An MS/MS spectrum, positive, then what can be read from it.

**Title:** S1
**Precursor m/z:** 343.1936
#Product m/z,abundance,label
93.0707,77,C7H9+
95.0863,51,C7H11+
105.0705,50,C8H9+
107.0861,287,C8H11+
109.1017,72,C8H13+
119.0859,71,C9H11+
121.1016,364,C9H13+
133.1016,62,C10H13+
135.1172,88,C10H15+
147.1170,51,C11H15+
149.1328,665,C11H17+
150.1360,83,
151.0392,999,C8H7O3+
152.0425,95,
161.1327,95,C12H17+
203.1798,291,C15H23+
204.1832,56,
299.1648,41,
325.0710,62,
-> Ion formula probably C18H31O4S+. Eluted at 448 s.

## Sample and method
Organism or sample type: Fusarium fujikuroi
Instrument: Q Exactive
Study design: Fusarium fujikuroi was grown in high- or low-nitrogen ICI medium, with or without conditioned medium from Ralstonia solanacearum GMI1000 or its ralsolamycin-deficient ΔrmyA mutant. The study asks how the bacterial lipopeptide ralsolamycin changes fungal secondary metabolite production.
Sample metadata: medium: low-nitrogen ICI medium (6 mM NH4NO3); material: culture extract; treatment: unconditioned medium control
Study: Fusarium
